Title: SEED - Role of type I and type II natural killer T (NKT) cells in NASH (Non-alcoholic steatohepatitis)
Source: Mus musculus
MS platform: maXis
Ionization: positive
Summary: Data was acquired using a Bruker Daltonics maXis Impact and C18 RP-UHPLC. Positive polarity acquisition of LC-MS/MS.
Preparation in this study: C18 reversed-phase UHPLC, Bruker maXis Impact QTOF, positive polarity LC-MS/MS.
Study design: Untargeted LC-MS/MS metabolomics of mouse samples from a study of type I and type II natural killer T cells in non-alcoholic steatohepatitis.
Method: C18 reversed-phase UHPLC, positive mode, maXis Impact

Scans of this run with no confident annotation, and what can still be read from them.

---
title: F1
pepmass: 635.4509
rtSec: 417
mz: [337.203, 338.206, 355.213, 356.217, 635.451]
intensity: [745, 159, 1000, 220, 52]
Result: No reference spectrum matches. Tentative formulas, best first: C37H63O8+ (95% of fragment height).

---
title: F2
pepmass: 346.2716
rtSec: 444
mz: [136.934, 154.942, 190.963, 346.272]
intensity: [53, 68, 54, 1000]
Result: Ion formula C20H37NNaO2+; adduct and structure open. This ion alone may not settle the call.

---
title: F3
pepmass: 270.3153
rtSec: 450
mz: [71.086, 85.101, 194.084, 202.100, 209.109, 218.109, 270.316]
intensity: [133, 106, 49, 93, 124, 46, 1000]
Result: Ion formula C18H40N+; adduct and structure open.

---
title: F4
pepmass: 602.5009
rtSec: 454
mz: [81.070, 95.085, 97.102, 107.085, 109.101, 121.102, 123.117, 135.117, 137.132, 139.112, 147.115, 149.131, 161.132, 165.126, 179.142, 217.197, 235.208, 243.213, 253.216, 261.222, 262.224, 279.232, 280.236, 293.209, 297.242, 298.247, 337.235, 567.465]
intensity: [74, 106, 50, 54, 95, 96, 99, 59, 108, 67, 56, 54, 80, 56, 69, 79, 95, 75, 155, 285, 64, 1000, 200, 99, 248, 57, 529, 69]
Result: Ion formula probably C34H68NO7+. This ion alone may not settle the call. Confidence 0.75.
Annotated peaks: m/z 81.070 C6H9+; m/z 95.085 C7H11+; m/z 97.102 C7H13+; m/z 107.085 C8H11+; m/z 109.101 C8H13+; m/z 121.102 C9H13+; m/z 123.117 C9H15+; m/z 135.117 C10H15+; m/z 137.132 C10H17+; m/z 139.112 C9H15O+; m/z 147.115 C11H15+; m/z 149.131 C11H17+; m/z 161.132 C12H17+; m/z 165.126 C11H17O+; m/z 179.142 C12H19O+; m/z 217.197 C16H25+; m/z 243.213 C18H27+; m/z 253.216 C16H29O2+; m/z 261.222 C18H29O+; m/z 279.232 C18H31O2+; m/z 293.209 C18H29O3+; m/z 297.242 C18H33O3+; m/z 567.465 C34H63O6+ (H2O + NH3 lost)

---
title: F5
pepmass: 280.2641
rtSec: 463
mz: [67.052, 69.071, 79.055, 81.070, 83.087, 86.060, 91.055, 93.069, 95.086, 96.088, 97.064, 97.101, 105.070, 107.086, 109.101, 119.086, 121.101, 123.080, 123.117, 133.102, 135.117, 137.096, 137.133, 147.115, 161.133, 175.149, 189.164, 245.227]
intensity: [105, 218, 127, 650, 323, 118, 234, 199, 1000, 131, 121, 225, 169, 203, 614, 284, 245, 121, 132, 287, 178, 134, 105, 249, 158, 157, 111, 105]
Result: Tentatively the lipid FA 18:2 amide (C18H33NO, [M+H]+). Confidence 0.64.
Annotated peaks: m/z 67.052 C5H7+; m/z 69.071 C5H9+; m/z 79.055 C6H7+; m/z 81.070 C6H9+; m/z 83.087 C6H11+; m/z 86.060 C4H8NO+; m/z 91.055 C7H7+; m/z 93.069 C7H9+; m/z 95.086 C7H11+; m/z 97.064 C6H9O+; m/z 97.101 C7H13+; m/z 105.070 C8H9+; m/z 107.086 C8H11+; m/z 109.101 C8H13+; m/z 119.086 C9H11+; m/z 121.101 C9H13+; m/z 123.080 C8H11O+; m/z 123.117 C9H15+; m/z 133.102 C10H13+; m/z 135.117 C10H15+; m/z 137.096 C9H13O+; m/z 137.133 C10H17+; m/z 147.115 C11H15+; m/z 245.227 C18H29+ (H2O + NH3 lost)

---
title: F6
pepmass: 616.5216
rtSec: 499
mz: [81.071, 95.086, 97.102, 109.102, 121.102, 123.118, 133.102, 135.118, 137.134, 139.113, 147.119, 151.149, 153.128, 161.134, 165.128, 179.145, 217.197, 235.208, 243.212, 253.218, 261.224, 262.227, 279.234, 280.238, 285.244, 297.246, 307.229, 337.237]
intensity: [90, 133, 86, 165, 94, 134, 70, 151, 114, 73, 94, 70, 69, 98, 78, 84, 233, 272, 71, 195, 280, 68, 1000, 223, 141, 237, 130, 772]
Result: Ion formula probably C35H70NO7+. Confidence 0.61.
Annotated peaks: m/z 81.071 C6H9+; m/z 95.086 C7H11+; m/z 97.102 C7H13+; m/z 109.102 C8H13+; m/z 121.102 C9H13+; m/z 133.102 C10H13+; m/z 135.118 C10H15+; m/z 137.134 C10H17+; m/z 139.113 C9H15O+; m/z 151.149 C11H19+; m/z 153.128 C10H17O+; m/z 161.134 C12H17+; m/z 165.128 C11H17O+; m/z 217.197 C16H25+; m/z 243.212 C18H27+; m/z 253.218 C16H29O2+; m/z 337.237 C20H33O4+

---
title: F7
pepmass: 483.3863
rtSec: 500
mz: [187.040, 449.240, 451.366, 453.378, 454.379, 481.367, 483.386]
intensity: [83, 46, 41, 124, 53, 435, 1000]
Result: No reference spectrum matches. Tentative formulas, best first: C29H55O3S+ (79% of fragment height). Mass differences fit CH2O to 453.378.

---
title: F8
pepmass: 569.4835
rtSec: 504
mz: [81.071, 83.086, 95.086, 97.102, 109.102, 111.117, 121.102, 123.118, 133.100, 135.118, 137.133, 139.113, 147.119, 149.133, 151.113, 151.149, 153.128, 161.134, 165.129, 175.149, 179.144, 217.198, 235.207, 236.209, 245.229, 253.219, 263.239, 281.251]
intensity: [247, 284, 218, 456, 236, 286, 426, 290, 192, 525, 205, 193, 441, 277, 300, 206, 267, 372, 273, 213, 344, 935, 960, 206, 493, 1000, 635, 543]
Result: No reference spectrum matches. No confident formula. Low-mass fragments fit 153.128 C10H17O+, 151.149 C11H19+, 149.133 C11H17+, 139.113 C9H15O+, 137.133 C10H17+, 135.118 C10H15+, 123.118 C9H15+, 121.102 C9H13+, 111.117 C8H15+, 109.102 C8H13+, 97.102 C7H13+, 95.086 C7H11+, 83.086 C6H11+, 81.071 C6H9+.
